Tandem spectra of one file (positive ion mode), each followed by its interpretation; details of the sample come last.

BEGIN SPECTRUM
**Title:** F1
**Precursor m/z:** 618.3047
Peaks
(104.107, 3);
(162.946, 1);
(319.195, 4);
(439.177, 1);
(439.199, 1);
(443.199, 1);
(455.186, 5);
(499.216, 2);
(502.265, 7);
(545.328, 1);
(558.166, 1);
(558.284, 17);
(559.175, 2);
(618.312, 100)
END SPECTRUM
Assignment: Mass differences fit C2H4O2 to 558.284. Small ions: 104.107 C5H14NO+. RT 1.2 min.

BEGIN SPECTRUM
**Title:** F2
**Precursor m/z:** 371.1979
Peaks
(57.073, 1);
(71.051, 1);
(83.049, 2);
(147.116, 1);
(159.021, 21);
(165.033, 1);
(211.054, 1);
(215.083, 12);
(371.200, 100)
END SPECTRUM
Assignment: Likely metal adduct ion. RT 1.3 min.

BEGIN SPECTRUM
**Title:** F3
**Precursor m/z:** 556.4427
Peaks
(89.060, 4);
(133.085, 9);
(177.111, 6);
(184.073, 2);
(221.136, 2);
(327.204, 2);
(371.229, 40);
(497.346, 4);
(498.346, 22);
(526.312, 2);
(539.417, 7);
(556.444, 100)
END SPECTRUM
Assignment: [M+NH4]+ of C28H58O9; a weak lead is Octaethylene glycol monododecyl ether, CCCCCCCCCCCCOCCOCCOCCOCCOCCOCCOCCOCCO or something close to it. Class: Organooxygen compounds. RT 1.5 min.
Annotated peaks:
- 89.060 C4H9O2+
- 133.085 C6H13O3+
- 177.111 C8H17O4+
- 371.229 C16H35O9+
- 539.417 C28H59O9+
- 556.444 C28H62NO9+ precursor
Possible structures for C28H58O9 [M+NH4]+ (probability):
- Octaethylene glycol monododecyl ether, CCCCCCCCCCCCOCCOCCOCCOCCOCCOCCOCCOCCO (0.69)
- none of these (0.31)

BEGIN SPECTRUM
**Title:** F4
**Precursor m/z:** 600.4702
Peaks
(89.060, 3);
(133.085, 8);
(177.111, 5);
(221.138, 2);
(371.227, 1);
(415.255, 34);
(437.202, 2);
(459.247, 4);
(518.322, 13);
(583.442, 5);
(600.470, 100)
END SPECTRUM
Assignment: [M+NH4]+ of C30H62O10; a weak lead is Polidocanol, CCCCCCCCCCCCOCCOCCOCCOCCOCCOCCOCCOCCOCCO or something close to it. RT 1.5 min.
Annotated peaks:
- 89.060 C4H9O2+
- 133.085 C6H13O3+
- 177.111 C8H17O4+
- 221.138 C10H21O5+
- 371.227 C16H35O9+
- 415.255 C18H39O10+
- 583.442 C30H63O10+
- 600.470 C30H66NO10+ precursor
Possible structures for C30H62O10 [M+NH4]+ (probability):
- Polidocanol, CCCCCCCCCCCCOCCOCCOCCOCCOCCOCCOCCOCCOCCO (0.66)
- CCCCCCCCCCC(C)OCCOCCOCCOCCOCCOCCOCCOCCOCCO (in silico) (0.03)
- none of these (0.31)

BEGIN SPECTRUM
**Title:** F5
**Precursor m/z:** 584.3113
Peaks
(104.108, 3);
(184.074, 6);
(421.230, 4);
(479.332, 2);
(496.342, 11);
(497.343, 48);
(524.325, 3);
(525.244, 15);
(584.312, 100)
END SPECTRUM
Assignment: Tentative composition C28H52KNO7P+. This ion alone may not settle the call. RT 1.6 min.

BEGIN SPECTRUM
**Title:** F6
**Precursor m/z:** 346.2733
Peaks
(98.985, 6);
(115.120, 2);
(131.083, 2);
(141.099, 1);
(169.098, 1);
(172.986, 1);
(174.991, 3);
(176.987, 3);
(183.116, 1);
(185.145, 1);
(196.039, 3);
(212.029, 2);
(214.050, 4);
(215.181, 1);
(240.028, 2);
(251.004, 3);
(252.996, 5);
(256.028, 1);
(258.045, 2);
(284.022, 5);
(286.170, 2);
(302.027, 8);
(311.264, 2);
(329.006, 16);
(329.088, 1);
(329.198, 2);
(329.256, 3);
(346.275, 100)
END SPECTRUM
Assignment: Tentative composition C22H36NO2+. A better scan would help confirm this. RT 1.7 min.

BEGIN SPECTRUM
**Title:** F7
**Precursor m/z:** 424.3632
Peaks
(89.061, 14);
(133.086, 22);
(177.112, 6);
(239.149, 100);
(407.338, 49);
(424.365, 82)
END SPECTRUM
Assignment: [M+NH4]+ of C22H46O6; probably Laureth-5, CCCCCCCCCCCCOCCOCCOCCOCCOCCO or a near isomer. Class: Organooxygen compounds. RT 1.7 min.
Annotated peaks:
- 239.149 C10H23O6+
- 407.338 C22H47O6+
- 424.365 C22H50NO6+ precursor
Possible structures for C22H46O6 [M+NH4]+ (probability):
- Laureth-5, CCCCCCCCCCCCOCCOCCOCCOCCOCCO (0.78)
- CCCCCCCCCCC(C)OCCOCCOCCOCCOCCO (0.04)
- none of these (0.18)

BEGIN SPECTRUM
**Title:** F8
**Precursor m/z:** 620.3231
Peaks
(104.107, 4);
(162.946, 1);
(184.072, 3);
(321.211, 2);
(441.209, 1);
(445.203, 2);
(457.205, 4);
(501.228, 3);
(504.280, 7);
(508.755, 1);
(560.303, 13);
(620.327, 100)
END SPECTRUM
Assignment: Small ions: 104.107 C5H14NO+. Candidate ion formulas, none certain: C29H51NO11P+ (92% of fragment height). RT 1.8 min.

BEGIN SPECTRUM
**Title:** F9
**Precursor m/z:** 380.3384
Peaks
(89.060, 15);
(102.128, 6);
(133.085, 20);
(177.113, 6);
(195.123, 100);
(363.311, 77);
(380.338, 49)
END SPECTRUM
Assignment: [M+NH4]+ of C20H42O5; probably 3,6,9,12-Tetraoxatetracosan-1-ol, CCCCCCCCCCCCOCCOCCOCCOCCO or a near isomer. RT 1.8 min.
Annotated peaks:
- 195.123 C8H19O5+
- 363.311 C20H43O5+
- 380.338 C20H46NO5+ precursor
Possible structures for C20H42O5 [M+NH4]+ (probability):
- 3,6,9,12-Tetraoxatetracosan-1-ol, CCCCCCCCCCCCOCCOCCOCCOCCO (0.79)
- 2-[2-[2-[2-(3-methylundecoxy)ethoxy]ethoxy]ethoxy]ethanol, CCCCCCCCC(C)CCOCCOCCOCCOCCO (0.04)
- none of these (0.17)

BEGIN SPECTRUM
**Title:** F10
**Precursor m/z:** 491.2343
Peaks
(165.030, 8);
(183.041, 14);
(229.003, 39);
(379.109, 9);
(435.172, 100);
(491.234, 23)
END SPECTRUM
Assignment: Tentative composition C23H41O7P2+. RT 1.9 min.
Annotated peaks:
- 165.030 C5H10O4P+
- 379.109 C15H25O7P2+
- 435.172 C19H33O7P2+
- 491.234 C23H41O7P2+ precursor

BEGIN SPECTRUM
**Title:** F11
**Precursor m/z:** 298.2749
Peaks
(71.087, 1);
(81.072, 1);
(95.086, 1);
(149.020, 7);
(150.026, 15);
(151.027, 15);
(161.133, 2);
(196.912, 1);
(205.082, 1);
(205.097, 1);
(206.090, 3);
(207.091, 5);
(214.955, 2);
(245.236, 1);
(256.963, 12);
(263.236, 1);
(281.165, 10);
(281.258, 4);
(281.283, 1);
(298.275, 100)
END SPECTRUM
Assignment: Tentative composition C18H36NO2+. RT 1.9 min.

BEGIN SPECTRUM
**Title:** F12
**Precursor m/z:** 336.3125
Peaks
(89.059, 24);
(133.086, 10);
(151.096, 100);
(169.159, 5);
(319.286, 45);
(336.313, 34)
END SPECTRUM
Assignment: [M+NH4]+ of C18H38O4; probably Triethylene Glycol Monododecyl Ether, CCCCCCCCCCCCOCCOCCOCCO or a near isomer. Class: Organooxygen compounds. RT 1.9 min.
Annotated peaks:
- 151.096 C6H15O4+
- 169.159 C11H21O+
- 319.286 C18H39O4+
- 336.313 C18H42NO4+ precursor
Possible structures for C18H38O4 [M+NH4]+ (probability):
- Triethylene Glycol Monododecyl Ether, CCCCCCCCCCCCOCCOCCOCCO (0.70)
- 2-[2-[2-(10-methylundecoxy)ethoxy]ethoxy]ethanol, CC(C)CCCCCCCCCOCCOCCOCCO (0.06)
- 2-[2-[2-(3-methylundecoxy)ethoxy]ethoxy]ethanol, CCCCCCCCC(C)CCOCCOCCOCCO (0.05)
- 2-[2-[2-(9-methylundecoxy)ethoxy]ethoxy]ethanol, CCC(C)CCCCCCCCOCCOCCOCCO (0.04)
- 2-[2-[2-(5-methylundecoxy)ethoxy]ethoxy]ethanol, CCCCCCC(C)CCCCOCCOCCOCCO (0.03)
- none of these (0.12)

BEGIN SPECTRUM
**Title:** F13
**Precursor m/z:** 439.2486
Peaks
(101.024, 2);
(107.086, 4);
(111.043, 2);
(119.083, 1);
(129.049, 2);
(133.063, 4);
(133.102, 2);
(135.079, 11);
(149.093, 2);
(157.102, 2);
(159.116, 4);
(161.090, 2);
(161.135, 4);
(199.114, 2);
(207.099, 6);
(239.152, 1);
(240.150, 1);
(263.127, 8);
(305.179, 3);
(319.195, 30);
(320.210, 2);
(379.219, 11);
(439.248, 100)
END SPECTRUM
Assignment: Small ions: 133.102 C10H13+, 107.086 C8H11+, 101.024 C4H5O3+. RT 2.0 min.

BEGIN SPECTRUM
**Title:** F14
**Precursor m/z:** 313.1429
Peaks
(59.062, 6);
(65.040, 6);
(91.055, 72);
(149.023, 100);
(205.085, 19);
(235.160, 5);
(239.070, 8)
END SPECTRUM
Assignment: [M+H]+ of C19H20O4; probably Benzyl butyl phthalate, CCCCOC(=O)c1ccccc1C(=O)OCc1ccccc1 or a near isomer. Class: Benzene and substituted derivatives. RT 2.0 min.
Annotated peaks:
- 91.055 C7H7+
- 149.023 C8H5O3+
- 205.085 C12H13O3+
- 239.070 C15H11O3+
Possible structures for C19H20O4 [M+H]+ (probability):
- Benzyl butyl phthalate, CCCCOC(=O)c1ccccc1C(=O)OCc1ccccc1 (0.72)
- none of these (0.28)

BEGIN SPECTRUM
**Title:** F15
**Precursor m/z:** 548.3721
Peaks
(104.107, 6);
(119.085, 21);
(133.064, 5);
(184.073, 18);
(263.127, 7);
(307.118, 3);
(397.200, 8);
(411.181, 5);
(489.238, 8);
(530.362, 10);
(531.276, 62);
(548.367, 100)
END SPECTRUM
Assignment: Ion formula C28H55NO7P+; adduct and structure open. RT 2.0 min.

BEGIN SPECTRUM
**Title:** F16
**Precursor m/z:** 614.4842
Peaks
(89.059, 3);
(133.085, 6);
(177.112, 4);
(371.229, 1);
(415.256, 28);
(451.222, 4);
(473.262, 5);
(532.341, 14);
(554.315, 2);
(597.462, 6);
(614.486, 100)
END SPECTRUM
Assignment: C31H68NO10+; most likely C31H64O10 as [M+NH4]+. No structure assigned. RT 2.0 min.
Annotated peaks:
- 89.059 C4H9O2+
- 133.085 C6H13O3+
- 177.112 C8H17O4+
- 371.229 C16H35O9+
- 415.256 C18H39O10+
- 614.486 C31H68NO10+ precursor
Possible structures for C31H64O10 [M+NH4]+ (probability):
- CCCCCCCCCCCCCOCCOCCOCCOCCOCCOCCOCCOCCOCCO (0.17)
- CC(C)CCCCCCCCCCOCCOCCOCCOCCOCCOCCOCCOCCOCCO (0.07)
- CCCCCCCCCCCC(C)OCCOCCOCCOCCOCCOCCOCCOCCOCCO (in silico) (0.06)
- none of these (0.70)

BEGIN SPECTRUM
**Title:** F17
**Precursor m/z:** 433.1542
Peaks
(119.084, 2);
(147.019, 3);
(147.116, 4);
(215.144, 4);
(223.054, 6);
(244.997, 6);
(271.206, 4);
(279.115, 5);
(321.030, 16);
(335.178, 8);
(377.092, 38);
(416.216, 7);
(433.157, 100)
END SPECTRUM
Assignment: Mass differences fit C4H8 to 377.092. Small ions: 147.116 C11H15+. RT 2.1 min.

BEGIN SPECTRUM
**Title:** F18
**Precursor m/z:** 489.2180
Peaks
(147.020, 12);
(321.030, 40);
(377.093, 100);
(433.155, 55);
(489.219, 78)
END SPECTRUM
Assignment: Tentative composition C23H39O7P2+. This ion alone may not settle the call. RT 2.1 min.
Annotated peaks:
- 147.020 C5H8O3P+
- 321.030 C11H15O7P2+
- 377.093 C15H23O7P2+
- 433.155 C19H31O7P2+
- 489.219 C23H39O7P2+ precursor

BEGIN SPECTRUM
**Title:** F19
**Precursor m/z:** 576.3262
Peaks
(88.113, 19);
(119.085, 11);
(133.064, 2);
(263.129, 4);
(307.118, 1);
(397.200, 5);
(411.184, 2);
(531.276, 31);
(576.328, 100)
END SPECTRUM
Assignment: Small ions: 119.085 C9H11+, 88.113 C5H14N+. RT 2.1 min.

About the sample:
Species: Mus musculus
Treatment: high-fat diet plus streptozotocin, diet reversed to control
Strain: C57BL/6
Time: 24 weeks of age
Material: plasma
Data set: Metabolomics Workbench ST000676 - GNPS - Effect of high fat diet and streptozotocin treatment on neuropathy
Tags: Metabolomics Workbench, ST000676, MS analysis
